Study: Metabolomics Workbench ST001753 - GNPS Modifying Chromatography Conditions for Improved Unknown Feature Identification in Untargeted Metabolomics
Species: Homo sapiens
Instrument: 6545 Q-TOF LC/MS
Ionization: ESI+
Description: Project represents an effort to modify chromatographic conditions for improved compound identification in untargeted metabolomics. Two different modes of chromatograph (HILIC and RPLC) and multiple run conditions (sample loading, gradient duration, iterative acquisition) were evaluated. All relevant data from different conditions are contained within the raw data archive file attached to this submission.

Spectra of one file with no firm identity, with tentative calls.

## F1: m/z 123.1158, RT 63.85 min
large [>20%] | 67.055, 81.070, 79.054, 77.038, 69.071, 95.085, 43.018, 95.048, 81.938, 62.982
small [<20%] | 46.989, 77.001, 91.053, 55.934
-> Mass differences fit C2H4 to 95.085. By mass alone: 95.085 C7H11+, 81.070 C6H9+, 79.054 C6H7+, 69.071 C5H9+, 67.055 C5H7+. No formula scored well. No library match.

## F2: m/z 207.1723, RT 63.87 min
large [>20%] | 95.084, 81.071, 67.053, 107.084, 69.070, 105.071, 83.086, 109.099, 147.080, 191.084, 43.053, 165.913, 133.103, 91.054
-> By mass alone: 91.054 C7H7+, 83.086 C6H11+, 69.070 C5H9+. Commonly read as 91.054 (benzyl or tropylium), though other structures fit. No formula scored well. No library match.

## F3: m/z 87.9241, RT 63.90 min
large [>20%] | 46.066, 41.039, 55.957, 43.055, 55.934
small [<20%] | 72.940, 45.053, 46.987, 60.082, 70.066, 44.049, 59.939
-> No formula scored well. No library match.

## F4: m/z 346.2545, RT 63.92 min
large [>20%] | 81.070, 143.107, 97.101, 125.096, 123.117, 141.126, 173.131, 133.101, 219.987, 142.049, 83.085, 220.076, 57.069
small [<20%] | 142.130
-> By mass alone: 143.107 C8H15O2+, 133.101 C10H13+, 123.117 C9H15+, 97.101 C7H13+, 83.085 C6H11+, 81.070 C6H9+, 57.069 C4H9+. No formula scored well. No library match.

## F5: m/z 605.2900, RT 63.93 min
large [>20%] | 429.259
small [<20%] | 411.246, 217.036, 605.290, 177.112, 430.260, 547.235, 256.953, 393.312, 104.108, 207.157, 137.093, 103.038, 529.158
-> Mass differences fit C6H8O6 to 429.259. By mass alone: 104.108 C5H14NO+. No formula scored well. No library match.

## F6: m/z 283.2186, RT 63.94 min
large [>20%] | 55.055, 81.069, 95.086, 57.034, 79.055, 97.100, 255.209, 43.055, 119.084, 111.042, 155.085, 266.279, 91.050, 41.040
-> By mass alone: 97.100 C7H13+, 95.086 C7H11+, 81.069 C6H9+, 79.055 C6H7+, 57.034 C3H5O+, 55.055 C4H7+, 43.055 C3H7+. Formula candidates: C19H27N2+ (61% of fragment height). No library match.

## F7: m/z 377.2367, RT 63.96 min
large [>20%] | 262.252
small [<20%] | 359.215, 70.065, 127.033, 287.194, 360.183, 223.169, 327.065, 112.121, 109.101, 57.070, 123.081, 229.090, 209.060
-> By mass alone: 123.081 C8H11O+, 109.101 C8H13+, 70.065 C4H8N+, 57.070 C4H9+. No formula scored well. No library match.

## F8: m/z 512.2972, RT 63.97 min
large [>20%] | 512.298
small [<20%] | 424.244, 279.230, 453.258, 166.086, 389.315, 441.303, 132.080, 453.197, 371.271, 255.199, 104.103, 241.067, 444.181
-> Formula candidates: C23H47NO9P+ (68% of fragment height). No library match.

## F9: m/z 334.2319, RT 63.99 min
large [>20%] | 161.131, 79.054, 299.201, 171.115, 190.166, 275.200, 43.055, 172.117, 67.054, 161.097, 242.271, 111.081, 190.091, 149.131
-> By mass alone: 79.054 C6H7+, 67.054 C5H7+, 43.055 C3H7+. No formula scored well. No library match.

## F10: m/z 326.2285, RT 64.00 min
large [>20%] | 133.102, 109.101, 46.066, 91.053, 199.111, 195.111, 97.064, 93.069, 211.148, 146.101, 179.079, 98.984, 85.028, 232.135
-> By mass alone: 133.102 C10H13+, 109.101 C8H13+, 93.069 C7H9+, 85.028 C4H5O2+, 46.066 C2H8N+. No formula scored well. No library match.

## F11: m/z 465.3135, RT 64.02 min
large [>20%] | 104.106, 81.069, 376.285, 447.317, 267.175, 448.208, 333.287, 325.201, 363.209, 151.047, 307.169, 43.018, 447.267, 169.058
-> By mass alone: 104.106 C5H14NO+, 81.069 C6H9+, 43.018 C2H3O+. Commonly read as 104.106 (choline), though other structures fit. No formula scored well. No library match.

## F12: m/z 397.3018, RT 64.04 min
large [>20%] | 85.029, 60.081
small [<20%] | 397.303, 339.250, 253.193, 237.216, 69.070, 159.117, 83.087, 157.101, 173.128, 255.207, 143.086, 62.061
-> By mass alone: 159.117 C12H15+, 157.101 C12H13+, 143.086 C11H11+, 85.029 C4H5O2+, 69.070 C5H9+, 62.061 C2H8NO+, 60.081 C3H10N+. Commonly read as 85.029 (the acylcarnitine marker), though other structures fit. No formula scored well. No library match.

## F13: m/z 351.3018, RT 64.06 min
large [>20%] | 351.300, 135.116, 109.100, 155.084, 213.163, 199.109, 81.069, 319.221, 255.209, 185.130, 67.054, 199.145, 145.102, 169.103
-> By mass alone: 145.102 C11H13+, 81.069 C6H9+, 67.054 C5H7+. Formula candidates: C24H40Na+ (63% of fragment height). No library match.

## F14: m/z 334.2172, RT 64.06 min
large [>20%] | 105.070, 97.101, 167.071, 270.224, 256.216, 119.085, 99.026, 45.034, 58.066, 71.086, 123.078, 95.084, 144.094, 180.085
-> By mass alone: 105.070 C8H9+, 97.101 C7H13+, 71.086 C5H11+, 58.066 C3H8N+, 45.034 C2H5O+. No formula scored well. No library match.

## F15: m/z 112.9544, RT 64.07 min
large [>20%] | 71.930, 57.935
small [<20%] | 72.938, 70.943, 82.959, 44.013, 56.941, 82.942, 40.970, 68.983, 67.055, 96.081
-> Likely inorganic or metal-containing ion. (p = 0.80)
